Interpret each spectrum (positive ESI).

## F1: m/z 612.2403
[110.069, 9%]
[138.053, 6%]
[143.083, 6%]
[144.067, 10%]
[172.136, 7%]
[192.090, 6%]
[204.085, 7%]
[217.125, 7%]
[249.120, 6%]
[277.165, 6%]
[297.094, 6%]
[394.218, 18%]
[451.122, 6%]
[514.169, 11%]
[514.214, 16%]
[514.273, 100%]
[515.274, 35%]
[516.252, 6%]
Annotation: Ion formula probably C27H43NNaO11S+. This ion alone may not settle the call. Retention time: 204 s.

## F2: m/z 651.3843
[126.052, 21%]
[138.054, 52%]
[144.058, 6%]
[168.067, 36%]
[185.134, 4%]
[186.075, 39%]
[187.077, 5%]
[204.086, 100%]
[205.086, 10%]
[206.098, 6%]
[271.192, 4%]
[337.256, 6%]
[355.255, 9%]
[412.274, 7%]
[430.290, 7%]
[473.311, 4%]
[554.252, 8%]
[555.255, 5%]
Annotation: Fragment formulas: 204.086 C8H14NO5+, 138.054 C7H8NO2+. Ion formula C34H55N2O10+; adduct and structure open. Confidence 0.97. Retention time: 260 s.
Candidates, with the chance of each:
CC(=O)NC1C(OC2CCC3(C)C(C2)CC(O)C2C3CC(O)C3(C)C(C(C)CCC(=O)NCC(=O)O)CCC23)OC(CO)C(O)C1O as [M+H-H2O]+, p=0.21
CC(=O)NC1C(OC2CC3CC(=O)CCC3(C)C3CCC4(C)C(C(C)CCC(=O)NCC(=O)O)CCC4C23)OC(CO)C(O)C1O as [M+H]+ (in silico), p=0.07
other, p=0.72

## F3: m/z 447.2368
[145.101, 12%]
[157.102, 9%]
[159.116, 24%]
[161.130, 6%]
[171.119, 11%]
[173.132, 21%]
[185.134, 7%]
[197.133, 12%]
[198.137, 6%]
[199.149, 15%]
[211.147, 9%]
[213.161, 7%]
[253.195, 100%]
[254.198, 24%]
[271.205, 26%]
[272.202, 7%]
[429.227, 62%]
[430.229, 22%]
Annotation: Assigned ions: 429.227 C25H33O6+, 271.205 C19H27O+, 253.195 C19H25+. Ion formula probably C25H35O7+. Confidence 0.88. Retention time: 239 s.

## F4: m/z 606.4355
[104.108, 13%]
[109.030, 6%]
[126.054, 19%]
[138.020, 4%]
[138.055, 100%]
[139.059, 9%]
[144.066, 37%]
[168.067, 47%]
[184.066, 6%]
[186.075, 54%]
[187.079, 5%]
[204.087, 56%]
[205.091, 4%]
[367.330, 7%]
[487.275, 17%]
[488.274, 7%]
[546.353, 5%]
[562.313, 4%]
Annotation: Main product ions: 204.087 C8H14NO5+, 186.075 C8H12NO4+, 168.067 C8H10NO3+, 138.055 C7H8NO2+. Ion formula probably C35H60NO7+. Confidence 0.79. Retention time: 386 s.

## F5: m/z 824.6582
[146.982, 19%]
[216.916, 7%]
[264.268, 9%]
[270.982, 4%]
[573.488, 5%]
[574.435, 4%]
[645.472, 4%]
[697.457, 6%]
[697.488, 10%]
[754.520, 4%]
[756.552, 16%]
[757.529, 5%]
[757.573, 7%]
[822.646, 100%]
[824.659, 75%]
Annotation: Ion formula probably C48H90NO9+. Retention time: 604 s.

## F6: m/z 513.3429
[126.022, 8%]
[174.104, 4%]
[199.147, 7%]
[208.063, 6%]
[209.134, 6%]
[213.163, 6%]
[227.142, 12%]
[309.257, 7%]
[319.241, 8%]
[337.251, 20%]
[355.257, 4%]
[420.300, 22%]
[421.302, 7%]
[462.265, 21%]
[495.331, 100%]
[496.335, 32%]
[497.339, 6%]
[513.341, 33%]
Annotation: Candidate ion formulas, none certain: C29H45N4O4+ (89% of fragment height). Mass differences fit H2O to 495.331. Retention time: 268 s.

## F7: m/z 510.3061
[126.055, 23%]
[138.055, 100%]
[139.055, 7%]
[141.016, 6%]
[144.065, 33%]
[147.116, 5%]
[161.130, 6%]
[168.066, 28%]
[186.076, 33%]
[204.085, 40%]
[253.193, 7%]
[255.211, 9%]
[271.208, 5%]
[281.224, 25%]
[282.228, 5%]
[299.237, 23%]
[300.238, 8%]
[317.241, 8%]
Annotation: Main product ions: 204.085 C8H14NO5+, 186.076 C8H12NO4+, 138.055 C7H8NO2+. Ion formula probably C27H44NO8+. Confidence 0.67. Retention time: 224 s.

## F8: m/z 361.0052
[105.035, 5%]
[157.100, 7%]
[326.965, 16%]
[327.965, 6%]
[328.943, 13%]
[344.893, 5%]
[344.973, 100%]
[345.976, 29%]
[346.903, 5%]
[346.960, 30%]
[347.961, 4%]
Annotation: Likely inorganic or metal-containing ion. Confidence 0.80. Retention time: 227 s.

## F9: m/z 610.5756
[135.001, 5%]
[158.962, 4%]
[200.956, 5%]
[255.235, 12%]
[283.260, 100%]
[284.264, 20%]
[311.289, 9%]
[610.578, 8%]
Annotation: Candidate ion formulas, none certain: C38H76NO4+ (31% of fragment height). Retention time: 579 s.

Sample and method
Source given for the study: animalia
MS platform: maXis
Preparation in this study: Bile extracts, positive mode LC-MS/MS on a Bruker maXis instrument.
Material: bile
Method: positive mode LC-MS/MS, maXis
Project: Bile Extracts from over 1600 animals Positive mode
